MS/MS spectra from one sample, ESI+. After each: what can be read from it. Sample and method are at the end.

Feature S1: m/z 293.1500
**Major, above 25% of base peak** 293.1493 [C15H21N2O4+ (precursor)]
**Moderate, 5-25%** 276.1221 [C15H18NO4+ (NH3 lost)], 275.1368, 275.0973, 261.1234 [C14H17N2O3+ (CH4O lost)], 248.1282 [C14H18NO3+ (CH3NO lost)], 247.1392, 229.1213, 204.1389 [C13H18NO+ (C2H3NO3 lost)], 201.1279 [C14H17O+ (CH4N2O3 lost)], 201.0896, 187.1120 [C13H15O+], 173.0955 [C12H13O+], 159.1169 [C12H15+], 157.1015 [C12H13+], 145.1013, 124.0758 [C7H10NO+]
**Minor, below 5%** 275.1722, 247.0978, 230.1186 [C14H16NO2+ (CH5NO2 lost)], 215.1074 [C14H15O2+ (CH6N2O2 lost)], 205.1229 [C13H17O2+ (C2H4N2O2 lost)], 203.1074 [C13H15O2+ (C2H6N2O2 lost)], 191.1063 [C12H15O2+], 189.0912 [C12H13O2+], 187.0753 [C12H11O2+], 175.1124 [C12H15O+], 161.0965 [C11H13O+], 159.0810 [C11H11O+], 138.0914 [C8H12NO+], 136.0759 [C8H10NO+], 133.1015 [C10H13+], 122.0603 [C7H8NO+], 119.0857 [C9H11+], 107.0857 [C8H11+], 105.0699 [C8H9+]
Annotation?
C15H21N2O4+; most likely C15H20N2O4 as [M+H]+. No structure assigned. Confidence 0.85. Observed at 4.0 min.

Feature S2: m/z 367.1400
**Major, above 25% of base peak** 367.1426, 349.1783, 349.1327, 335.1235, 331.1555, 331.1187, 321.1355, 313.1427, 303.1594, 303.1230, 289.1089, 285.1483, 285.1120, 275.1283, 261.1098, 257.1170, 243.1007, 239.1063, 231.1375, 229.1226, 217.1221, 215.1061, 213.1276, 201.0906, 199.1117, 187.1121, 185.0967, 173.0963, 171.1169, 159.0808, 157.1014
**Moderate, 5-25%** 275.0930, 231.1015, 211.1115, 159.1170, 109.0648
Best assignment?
Losses from the precursor: 2 H2O to 331.1187, CH2O2 to 321.1355. Low-mass fragments fit 171.1169 C13H15+, 159.1170 C12H15+, 157.1014 C12H13+, 109.0648 C7H9O+. Observed at 4.1 min.

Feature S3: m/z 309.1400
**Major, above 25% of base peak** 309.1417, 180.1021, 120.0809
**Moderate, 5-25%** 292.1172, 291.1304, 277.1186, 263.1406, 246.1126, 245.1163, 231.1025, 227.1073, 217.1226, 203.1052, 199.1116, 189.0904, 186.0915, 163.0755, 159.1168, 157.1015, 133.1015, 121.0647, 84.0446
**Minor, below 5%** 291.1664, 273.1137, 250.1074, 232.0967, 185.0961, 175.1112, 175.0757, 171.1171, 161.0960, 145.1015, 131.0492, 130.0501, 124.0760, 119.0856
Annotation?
Losses from the precursor: H2O to 291.1304. Low-mass fragments fit 157.1015 C12H13+, 121.0647 C8H9O+, 120.0809 C8H10N+, 84.0446 C4H6NO+. Observed at 4.1 min.

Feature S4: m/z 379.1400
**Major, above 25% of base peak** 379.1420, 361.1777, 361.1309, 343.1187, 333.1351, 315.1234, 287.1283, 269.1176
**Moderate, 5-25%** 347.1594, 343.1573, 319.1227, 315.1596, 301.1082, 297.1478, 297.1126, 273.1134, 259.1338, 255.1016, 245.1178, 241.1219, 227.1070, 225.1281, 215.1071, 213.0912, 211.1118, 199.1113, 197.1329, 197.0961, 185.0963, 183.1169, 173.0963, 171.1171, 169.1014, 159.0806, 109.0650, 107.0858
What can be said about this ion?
Losses from the precursor: H2O to 361.1309, 2 H2O to 343.1187, CH2O2 to 333.1351, CH2O2 + H2O to 315.1234. Ranked ion formulas (unconfirmed): C20H19N4O4+ (score 0.54, explains 90%). If right, neutral C20H18N4O4, [M+H]+. Under C20H19N4O4+: peaks explained: 361.1309 C20H17N4O3+, 343.1187 C20H15N4O2+, 333.1351 C19H17N4O2+, 315.1234 C19H15N4O+, 301.1082 C18H13N4O+, 269.1176 C17H17O3+, 255.1016 C16H15O3+, 241.1219 C16H17O2+, 227.1070 C15H15O2+, 225.1281 C16H17O+, 215.1071 C14H15O2+, 213.0912 C14H13O2+, 211.1118 C15H15O+, 199.1113 C14H15O+, 197.0961 C14H13O+, 185.0963 C13H13O+, 183.1169 C14H15+, 173.0963 C12H13O+, 171.1171 C13H15+, 169.1014 C13H13+, 159.0806 C11H11O+, 109.0650 C7H9O+, 107.0858 C8H11+. Observed at 4.1 min.

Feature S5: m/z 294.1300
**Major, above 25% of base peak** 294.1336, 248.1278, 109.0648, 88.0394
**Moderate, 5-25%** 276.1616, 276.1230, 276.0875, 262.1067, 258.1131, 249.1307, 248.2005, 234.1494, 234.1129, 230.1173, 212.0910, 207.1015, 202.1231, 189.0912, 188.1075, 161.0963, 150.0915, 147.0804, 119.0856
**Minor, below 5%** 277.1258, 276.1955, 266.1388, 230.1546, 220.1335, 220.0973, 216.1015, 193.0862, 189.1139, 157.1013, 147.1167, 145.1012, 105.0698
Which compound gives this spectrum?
Low-mass fragments fit 157.1013 C12H13+, 150.0915 C9H12NO+, 119.0856 C9H11+, 109.0648 C7H9O+, 105.0698 C8H9+, 88.0394 C3H6NO2+. Observed at 4.1 min.

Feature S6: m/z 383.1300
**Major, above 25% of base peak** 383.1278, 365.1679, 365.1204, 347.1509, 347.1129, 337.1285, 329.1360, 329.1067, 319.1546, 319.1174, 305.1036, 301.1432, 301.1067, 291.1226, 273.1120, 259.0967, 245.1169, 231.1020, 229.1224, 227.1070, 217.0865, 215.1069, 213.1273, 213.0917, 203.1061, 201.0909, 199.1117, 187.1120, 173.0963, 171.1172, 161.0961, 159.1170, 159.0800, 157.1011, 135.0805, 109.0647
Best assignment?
Probably not a sample metabolite as such: calcium adduct ion, CaC18H28O4Cl+. Confidence 0.62. Observed at 4.2 min.

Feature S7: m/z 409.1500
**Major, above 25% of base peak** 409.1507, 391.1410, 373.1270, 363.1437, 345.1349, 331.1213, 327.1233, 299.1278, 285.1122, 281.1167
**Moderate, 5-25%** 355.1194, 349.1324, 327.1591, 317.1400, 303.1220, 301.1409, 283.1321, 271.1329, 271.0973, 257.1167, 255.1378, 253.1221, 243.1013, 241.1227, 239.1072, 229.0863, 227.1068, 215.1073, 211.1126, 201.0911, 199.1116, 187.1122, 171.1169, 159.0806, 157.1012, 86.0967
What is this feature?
Losses from the precursor: CH2O2 to 363.1437, 3 H2O to 355.1194, CH2O2 + H2O to 345.1349, C6H12O6 to 229.0863. Low-mass fragments fit 171.1169 C13H15+, 157.1012 C12H13+, 86.0967 C5H12N+. Observed at 4.2 min.

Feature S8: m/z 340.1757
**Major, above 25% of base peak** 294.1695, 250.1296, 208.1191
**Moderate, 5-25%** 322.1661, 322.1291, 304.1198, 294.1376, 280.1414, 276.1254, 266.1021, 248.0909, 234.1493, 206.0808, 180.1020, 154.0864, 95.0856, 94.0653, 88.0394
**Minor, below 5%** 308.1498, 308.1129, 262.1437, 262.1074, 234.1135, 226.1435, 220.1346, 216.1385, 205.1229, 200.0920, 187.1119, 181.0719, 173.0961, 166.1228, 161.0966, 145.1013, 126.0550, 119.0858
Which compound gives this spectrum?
Losses from the precursor: CH2O2 to 294.1695. Low-mass fragments fit 154.0864 C8H12NO2+, 95.0856 C7H11+, 94.0653 C6H8N+, 88.0394 C3H6NO2+. Observed at 4.2 min.

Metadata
Source given for the study: environmental samples
Instrument: Q Exactive
This injection: material: seawater dissolved organic matter; method: C18 reverse phase, positive ESI, Q Exactive; latitude and longitude as deposited: 34.85 N, 121.55 W; extract: PPL solid-phase extraction, methanol elution
Study: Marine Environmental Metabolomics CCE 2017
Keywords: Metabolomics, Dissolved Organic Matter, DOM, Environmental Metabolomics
